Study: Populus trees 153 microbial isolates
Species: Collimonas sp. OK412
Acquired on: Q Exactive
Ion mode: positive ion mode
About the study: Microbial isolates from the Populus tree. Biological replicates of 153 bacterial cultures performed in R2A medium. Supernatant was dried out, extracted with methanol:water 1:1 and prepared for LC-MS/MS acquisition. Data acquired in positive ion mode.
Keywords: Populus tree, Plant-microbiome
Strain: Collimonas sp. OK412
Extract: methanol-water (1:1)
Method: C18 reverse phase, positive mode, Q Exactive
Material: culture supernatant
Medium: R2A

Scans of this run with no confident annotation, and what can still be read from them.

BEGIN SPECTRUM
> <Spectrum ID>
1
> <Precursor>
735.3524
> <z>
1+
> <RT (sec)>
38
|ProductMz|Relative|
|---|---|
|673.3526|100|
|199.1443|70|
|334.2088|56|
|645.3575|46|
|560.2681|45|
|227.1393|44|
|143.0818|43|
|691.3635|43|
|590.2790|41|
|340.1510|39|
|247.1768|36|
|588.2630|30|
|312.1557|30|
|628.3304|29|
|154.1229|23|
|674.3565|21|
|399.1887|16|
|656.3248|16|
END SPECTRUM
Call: Losses from the precursor: CO2 to 691.3635. Fragments with one fitting formula: 154.1229 C9H16NO+, 143.0818 C6H11N2O2+. Formula: undetermined. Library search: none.

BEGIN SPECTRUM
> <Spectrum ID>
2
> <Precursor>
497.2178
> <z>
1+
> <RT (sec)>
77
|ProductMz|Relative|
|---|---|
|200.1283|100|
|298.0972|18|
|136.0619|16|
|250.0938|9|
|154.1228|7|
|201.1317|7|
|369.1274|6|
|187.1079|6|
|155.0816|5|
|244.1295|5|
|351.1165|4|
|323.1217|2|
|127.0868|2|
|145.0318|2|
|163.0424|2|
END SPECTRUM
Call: Fragments with one fitting formula: 155.0816 C7H11N2O2+, 154.1228 C9H16NO+, 136.0619 C5H6N5+. Candidate ion formulas, none certain: C21H33N6O6S+ (100% of fragment height). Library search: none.

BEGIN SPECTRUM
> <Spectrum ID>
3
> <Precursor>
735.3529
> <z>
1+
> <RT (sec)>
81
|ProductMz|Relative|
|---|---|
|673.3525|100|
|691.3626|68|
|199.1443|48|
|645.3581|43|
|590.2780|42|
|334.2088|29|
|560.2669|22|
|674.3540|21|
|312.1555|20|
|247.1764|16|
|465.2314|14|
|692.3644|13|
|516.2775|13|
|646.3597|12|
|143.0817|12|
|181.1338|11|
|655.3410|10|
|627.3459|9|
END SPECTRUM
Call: Losses from the precursor: CO2 to 691.3626. Fragments with one fitting formula: 143.0817 C6H11N2O2+. Formula: undetermined. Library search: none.

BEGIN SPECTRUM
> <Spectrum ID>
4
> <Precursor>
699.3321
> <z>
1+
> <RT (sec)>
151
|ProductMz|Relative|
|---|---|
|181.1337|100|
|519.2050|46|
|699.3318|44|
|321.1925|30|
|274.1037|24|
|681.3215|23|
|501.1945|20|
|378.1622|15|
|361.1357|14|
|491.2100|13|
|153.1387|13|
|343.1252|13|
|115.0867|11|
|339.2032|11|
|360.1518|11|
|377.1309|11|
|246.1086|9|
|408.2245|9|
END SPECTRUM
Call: Losses from the precursor: H2O to 681.3215. Fragments with one fitting formula: 153.1387 C9H17N2+, 115.0867 C5H11N2O+. Candidate ion formulas, none certain: C29H47N8O12+ (100% of fragment height). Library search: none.

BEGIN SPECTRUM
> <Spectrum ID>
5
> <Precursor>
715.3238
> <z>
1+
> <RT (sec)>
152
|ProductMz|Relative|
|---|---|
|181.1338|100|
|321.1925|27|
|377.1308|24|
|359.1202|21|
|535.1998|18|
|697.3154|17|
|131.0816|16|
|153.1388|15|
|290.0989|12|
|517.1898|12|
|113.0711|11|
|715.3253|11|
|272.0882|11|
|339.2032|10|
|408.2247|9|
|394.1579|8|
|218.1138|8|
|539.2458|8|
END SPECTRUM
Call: Fragments with one fitting formula: 153.1388 C9H17N2+, 131.0816 C5H11N2O2+, 113.0711 C5H9N2O+. Candidate ion formulas, none certain: C28H51N4O17+ (100% of fragment height). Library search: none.

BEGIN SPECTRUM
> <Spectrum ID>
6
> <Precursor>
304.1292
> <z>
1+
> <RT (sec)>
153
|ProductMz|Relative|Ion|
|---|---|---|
|304.1296|100|C15H18N3O4+ (precursor)|
|116.0708|50|C5H10NO2+|
|276.1347|35|C14H18N3O3+ (CO lost)|
|161.0712|23|C9H9N2O+|
|144.0656|14|C6H10NO3+|
|259.1444|11||
|258.1240|6|C14H16N3O2+ (CH2O2 lost)|
|286.1191|6|C15H16N3O3+ (H2O lost)|
|259.1080|6|C14H15N2O3+ (CH3NO lost)|
|145.0763|5|C9H9N2+|
|146.0598|4|C9H8NO+|
|230.1290|4|C13H16N3O+ (C2H2O3 lost)|
|257.1038|4||
|114.0551|4|C5H8NO2+|
|244.1337|3||
|277.1384|3||
|242.1178|3||
|288.1231|3||
END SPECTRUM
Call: Ion C15H18N3O4+, likely [M+H]+ of C15H17N3O4; structure open. This scan alone may not settle the call.
Candidates for C15H17N3O4 [M+H]+, with the chance of each: CC(=O)NCC(=O)NC(Cc1c[nH]c2ccccc12)C(=O)O (in silico) (13%); none of these (87%)

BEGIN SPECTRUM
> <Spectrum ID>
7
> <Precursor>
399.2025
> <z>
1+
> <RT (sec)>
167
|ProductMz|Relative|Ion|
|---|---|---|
|213.1235|100|C10H17N2O3+|
|130.0652|41|C9H8N+|
|256.1447|38|C15H18N3O+|
|239.1181|32|C15H15N2O+|
|159.0919|30|C10H11N2+|
|382.1765|30|C21H24N3O4+ (NH3 lost)|
|170.0602|28|C11H8NO+|
|175.1079|26|C7H15N2O3+|
|129.1023|25|C6H13N2O+|
|116.0707|24|C5H10NO2+|
|284.1394|24|C16H18N3O2+|
|120.0808|21|C8H10N+|
|207.1132|18|C11H15N2O2+|
|253.1186|15|C12H17N2O4+|
|267.1131|14|C16H15N2O2+|
|137.1076|13|C8H13N2+|
|197.1286|13|C10H17N2O2+|
|235.1083|10|C12H15N2O3+|
END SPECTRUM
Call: Ion C21H27N4O4+, likely [M+H]+ of C21H26N4O4; structure open.
Candidates for C21H26N4O4 [M+H]+, with the chance of each: NC(Cc1c[nH]c2ccccc12)C(=O)N1CCCC1C(=O)N1CCCC1C(=O)O (38%); none of these (62%)

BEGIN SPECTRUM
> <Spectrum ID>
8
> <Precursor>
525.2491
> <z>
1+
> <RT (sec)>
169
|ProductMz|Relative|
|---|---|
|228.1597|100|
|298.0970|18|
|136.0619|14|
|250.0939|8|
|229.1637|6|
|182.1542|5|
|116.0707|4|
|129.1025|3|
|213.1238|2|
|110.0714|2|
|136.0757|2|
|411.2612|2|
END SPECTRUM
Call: Fragments with one fitting formula: 136.0619 C5H6N5+. Candidate ion formulas, none certain: C23H37N6O6S+ (94% of fragment height). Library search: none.

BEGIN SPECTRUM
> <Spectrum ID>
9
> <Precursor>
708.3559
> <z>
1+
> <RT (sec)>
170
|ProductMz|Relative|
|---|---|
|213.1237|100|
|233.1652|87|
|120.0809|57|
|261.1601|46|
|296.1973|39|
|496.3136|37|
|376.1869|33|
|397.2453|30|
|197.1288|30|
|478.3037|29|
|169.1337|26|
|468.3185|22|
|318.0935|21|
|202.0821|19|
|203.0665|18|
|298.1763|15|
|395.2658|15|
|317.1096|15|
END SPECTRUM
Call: Fragments with one fitting formula: 169.1337 C9H17N2O+, 120.0809 C8H10N+. Candidate ion formulas, none certain: C31H54N3O15+ (97% of fragment height). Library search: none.

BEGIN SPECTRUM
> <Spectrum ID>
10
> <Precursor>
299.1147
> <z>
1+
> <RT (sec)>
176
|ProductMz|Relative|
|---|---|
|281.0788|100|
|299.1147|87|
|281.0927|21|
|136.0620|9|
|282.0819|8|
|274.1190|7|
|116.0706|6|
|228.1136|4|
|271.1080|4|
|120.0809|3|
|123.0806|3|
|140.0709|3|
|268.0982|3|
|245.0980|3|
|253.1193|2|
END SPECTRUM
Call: Fragments with one fitting formula: 136.0620 C5H6N5+, 116.0706 C5H10NO2+. Candidate ion formulas, none certain: C15H15N4O3+ (57% of fragment height). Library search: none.

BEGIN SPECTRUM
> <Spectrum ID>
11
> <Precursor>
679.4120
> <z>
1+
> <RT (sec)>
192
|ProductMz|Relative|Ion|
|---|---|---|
|103.0391|100|C4H7O3+|
|147.0653|17|C6H11O4+|
|133.0860|16|C6H13O3+|
|131.0705|9|C6H11O3+|
|235.1178|7|C10H19O6+|
|207.1229|6|C9H19O5+|
|103.0754|5|C5H11O2+|
|177.1125|5|C8H17O4+|
|191.0915|4|C8H15O5+|
|163.0967|4|C7H15O4+|
|175.0966|4||
|147.1019|3||
|119.0706|3||
|121.0860|2||
|117.0911|2||
END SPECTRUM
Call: Best ion formula, uncertain: C30H63O16+.
Candidates for C30H62O16 [M+H]+, with the chance of each: HO-PEG15-OH, OCCOCCOCCOCCOCCOCCOCCOCCOCCOCCOCCOCCOCCOCCOCCO (11%); none of these (89%)

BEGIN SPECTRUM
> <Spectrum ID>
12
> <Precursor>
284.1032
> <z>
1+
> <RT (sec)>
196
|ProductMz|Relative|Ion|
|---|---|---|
|284.1032|100|C15H14N3O3+ (precursor)|
|256.1083|48|C14H14N3O2+ (CO lost)|
|243.0880|29||
|136.0620|6||
|257.1120|3||
|130.0653|3|C9H8N+|
|272.1860|3||
|239.1491|2||
|254.1756|2||
|244.0919|2||
|123.0805|2||
|224.1282|2||
|194.1179|1||
|209.0707|1||
|144.0655|1||
|220.1335|1||
|179.1065|1||
|133.0860|1||
END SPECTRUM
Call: Best ion formula, uncertain: C15H14N3O3+.

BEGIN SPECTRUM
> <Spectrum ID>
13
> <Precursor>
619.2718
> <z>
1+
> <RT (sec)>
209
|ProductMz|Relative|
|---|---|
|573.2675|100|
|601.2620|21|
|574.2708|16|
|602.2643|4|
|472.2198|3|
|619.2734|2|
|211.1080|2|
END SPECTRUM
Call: Losses from the precursor: H2O to 601.2620, CH2O2 to 573.2675. Formula: undetermined. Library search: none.

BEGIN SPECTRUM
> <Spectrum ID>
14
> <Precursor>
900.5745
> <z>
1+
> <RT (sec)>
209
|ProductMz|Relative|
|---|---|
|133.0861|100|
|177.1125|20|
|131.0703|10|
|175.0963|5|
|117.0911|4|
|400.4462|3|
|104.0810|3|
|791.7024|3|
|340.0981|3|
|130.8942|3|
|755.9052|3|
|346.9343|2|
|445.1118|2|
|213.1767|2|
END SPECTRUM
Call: Fragments with one fitting formula: 133.0861 C6H13O3+, 131.0703 C6H11O3+. Formula: undetermined. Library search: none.

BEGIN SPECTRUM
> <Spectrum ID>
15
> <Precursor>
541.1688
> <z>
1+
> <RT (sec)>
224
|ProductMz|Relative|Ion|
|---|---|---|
|523.1594|100|C26H28NaO10+ (H2O lost)|
|443.1930|28||
|480.1047|20||
|498.1638|19||
|480.1537|18||
|439.1022|17|C23H19O9+|
|467.0970|16|C22H20NaO10+ (C4H10O lost)|
|387.1302|14|C17H23O10+|
|359.1349|14|C16H23O9+|
|541.1694|14|C26H30NaO11+ (precursor)|
|524.1634|12||
|327.1456|11||
|505.1497|8||
|400.1378|7||
|498.1160|7||
|326.1374|7||
|425.1807|7||
|133.0861|6|C6H13O3+|
END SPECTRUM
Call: Best ion formula, uncertain: C26H30NaO11+.

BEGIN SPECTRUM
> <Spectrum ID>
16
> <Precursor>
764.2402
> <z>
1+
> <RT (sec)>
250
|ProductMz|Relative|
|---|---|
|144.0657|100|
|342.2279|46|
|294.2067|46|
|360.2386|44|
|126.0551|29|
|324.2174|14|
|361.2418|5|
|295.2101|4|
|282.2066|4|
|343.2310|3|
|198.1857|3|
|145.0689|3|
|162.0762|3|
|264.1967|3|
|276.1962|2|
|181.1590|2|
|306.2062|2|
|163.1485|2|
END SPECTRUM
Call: Fragments with one fitting formula: 144.0657 C6H10NO3+, 126.0551 C6H8NO2+. Formula: undetermined. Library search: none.

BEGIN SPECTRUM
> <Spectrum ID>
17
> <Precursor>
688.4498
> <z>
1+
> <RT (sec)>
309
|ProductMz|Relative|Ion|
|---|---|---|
|233.1498|100|C10H21N2O4+|
|415.2555|74||
|215.1393|54|C10H19N2O3+|
|228.1961|47|C13H26NO2+|
|173.1287|37|C8H17N2O2+|
|339.2282|31|C18H31N2O4+|
|470.3230|26|C24H44N3O6+|
|219.1342|21|C9H19N2O4+|
|256.1909|18|C14H26NO3+|
|433.2661|18|C19H37N4O7+|
|201.1235|15|C9H17N2O3+|
|302.1713|14|C13H24N3O5+|
|256.1660|12|C12H22N3O3+|
|132.1020|12|C6H14NO2+|
|424.3174|12|C23H42N3O4+|
|328.2234|12|C16H30N3O4+|
|416.2589|10||
|187.1442|8|C9H19N2O2+|
END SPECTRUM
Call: Ion C33H62N5O10+, likely [M+H]+ of C33H61N5O10; structure open.

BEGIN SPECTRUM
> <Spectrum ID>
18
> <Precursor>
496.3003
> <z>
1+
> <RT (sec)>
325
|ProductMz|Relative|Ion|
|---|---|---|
|496.3000|100|C23H43N3NaO7+ (precursor)|
|383.2157|65|C17H32N2NaO6+|
|384.2191|6||
|128.0319|4|C3H7NNaO3+|
|365.2055|3|C17H30N2NaO5+|
|478.2899|2||
|278.1732|2||
|283.1275|2||
END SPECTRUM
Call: Best ion formula, uncertain: C23H43N3NaO7+.
Candidates for C23H43N3O7 [M+Na]+, with the chance of each: CCC(C)C(N)C(=O)N1CCCC1C(=O)NCCCCCCOC1OC(C)C(O)C(O)C1O (20%); none of these (80%)

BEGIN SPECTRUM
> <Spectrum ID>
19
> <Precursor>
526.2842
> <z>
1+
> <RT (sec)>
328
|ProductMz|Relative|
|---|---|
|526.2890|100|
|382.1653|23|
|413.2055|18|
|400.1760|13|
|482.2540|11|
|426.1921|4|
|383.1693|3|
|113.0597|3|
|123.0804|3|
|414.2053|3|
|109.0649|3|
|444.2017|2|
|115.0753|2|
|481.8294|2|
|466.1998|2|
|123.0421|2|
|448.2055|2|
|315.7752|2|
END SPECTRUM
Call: Fragments with one fitting formula: 123.0804 C8H11O+, 115.0753 C6H11O2+, 113.0597 C6H9O2+, 109.0649 C7H9O+. Formula: undetermined. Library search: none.

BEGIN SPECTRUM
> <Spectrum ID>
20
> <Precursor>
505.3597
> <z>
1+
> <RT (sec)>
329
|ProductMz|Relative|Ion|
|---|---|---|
|233.1498|100|C10H21N2O4+|
|228.1961|53|C13H26NO2+|
|256.1909|26|C14H26NO3+|
|470.3229|17|C24H44N3O6+ (H2O + NH3 lost)|
|215.1393|15|C10H19N2O3+|
|187.1442|11|C9H19N2O2+|
|132.1020|9|C6H14NO2+|
|234.1534|7||
|357.2386|6|C18H33N2O5+|
|229.1995|5||
|339.2282|5||
|424.3171|4|C23H42N3O4+ (CH7NO3 lost)|
|471.3261|3||
|328.2234|3||
|452.3120|2||
|257.1944|2||
END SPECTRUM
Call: Best ion formula, uncertain: C24H49N4O7+. This ion alone may not settle the call.

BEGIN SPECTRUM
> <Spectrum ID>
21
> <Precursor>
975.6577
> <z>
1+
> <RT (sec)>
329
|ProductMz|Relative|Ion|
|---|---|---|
|233.1499|100|C10H21N2O4+|
|228.1960|34|C13H26NO2+|
|256.1909|27|C14H26NO3+|
|470.3233|18|C24H44N3O6+|
|215.1394|10|C10H19N2O3+|
|132.1021|7|C6H14NO2+|
|187.1446|7|C9H19N2O2+|
|357.2384|5|C18H33N2O5+|
|234.1533|4||
|510.3146|4||
|339.2282|3||
|424.3177|2||
END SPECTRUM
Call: Best ion formula, uncertain: C48H91N6O14+. This ion alone may not settle the call.

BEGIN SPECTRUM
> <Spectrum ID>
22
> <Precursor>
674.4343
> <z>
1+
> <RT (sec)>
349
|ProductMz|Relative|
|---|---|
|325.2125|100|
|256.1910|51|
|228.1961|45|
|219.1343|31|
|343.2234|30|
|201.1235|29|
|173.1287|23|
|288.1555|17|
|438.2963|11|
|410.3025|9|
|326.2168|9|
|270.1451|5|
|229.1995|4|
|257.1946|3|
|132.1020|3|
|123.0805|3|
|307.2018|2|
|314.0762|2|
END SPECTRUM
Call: Candidate ion formulas, none certain: C35H61N3NaO8+ (95% of fragment height); C32H60N5O10+ (93% of fragment height). If right, neutral C35H61N3O8, [M+Na]+. If C35H61N3NaO8+: assigned ions: 438.2963 C23H40N3O5+, 343.2234 C17H31N2O5+, 325.2125 C17H29N2O4+, 288.1555 C12H22N3O5+, 270.1451 C12H20N3O4+, 256.1910 C14H26NO3+, 228.1961 C13H26NO2+, 219.1343 C9H19N2O4+, 201.1235 C9H17N2O3+, 173.1287 C8H17N2O2+. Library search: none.

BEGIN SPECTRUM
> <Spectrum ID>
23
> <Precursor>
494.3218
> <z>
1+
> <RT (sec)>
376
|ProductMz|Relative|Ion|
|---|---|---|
|494.3207|100|C24H45N3NaO6+ (precursor)|
|381.2365|55|C18H34N2NaO5+|
|382.2397|8||
|142.0477|4|C4H9NNaO3+|
|363.2259|4|C18H32N2NaO4+|
|319.2351|1||
|123.0804|1||
|337.2102|1||
|450.2946|1||
END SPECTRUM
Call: Ion C24H45N3NaO6+, likely [M+Na]+ of C24H45N3O6; structure open. This ion alone may not settle the call.

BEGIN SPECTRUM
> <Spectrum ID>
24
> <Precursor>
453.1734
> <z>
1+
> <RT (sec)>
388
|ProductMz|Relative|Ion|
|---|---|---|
|453.1736|100|C20H30NaO10+ (precursor)|
|281.0999|30|C12H18NaO6+|
|367.1368|19|C16H24NaO8+ (C4H6O2 lost)|
|195.0630|7|C8H12NaO4+|
|282.1031|3||
|368.1401|2||
|123.0806|1||
|113.0597|1||
|223.0943|1||
|209.0785|1||
|196.0664|1||
END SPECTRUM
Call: [M+Na]+ of C20H30O10; a weak lead is CC1CC(=O)OC(C)CC(=O)OC(C)CC(=O)OC(C)CC(=O)OC(C)CC(=O)O1 or something close to it. Class: Carboxylic acids and derivatives.
Candidates for C20H30O10 [M+Na]+, with the chance of each: CC1CC(=O)OC(C)CC(=O)OC(C)CC(=O)OC(C)CC(=O)OC(C)CC(=O)O1 (32%); CCC1OC(=O)C(CC)OC(=O)C(CC)OC(=O)C(CC)OC(=O)C(CC)OC1=O (4%); none of these (64%)

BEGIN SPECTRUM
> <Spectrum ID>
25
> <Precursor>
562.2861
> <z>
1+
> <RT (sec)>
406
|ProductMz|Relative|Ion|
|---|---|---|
|155.0705|100|C8H11O3+|
|562.2861|22|C26H44NO12+ (precursor)|
|241.1072|13|C12H17O5+|
|259.1181|11|C12H19O6+|
|173.0812|9|C8H13O4+|
|123.0806|9|C8H11O+|
|113.0601|6|C6H9O2+|
|123.0417|5||
|345.1553|5|C16H25O8+|
|101.0599|4|C5H9O2+|
|109.0649|4|C7H9O+|
|111.0443|4||
|139.0757|4||
|111.0806|3||
|162.0219|3||
|209.0787|3||
|115.0756|3||
|184.8808|3||
END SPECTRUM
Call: Best ion formula, uncertain: C26H44NO12+.
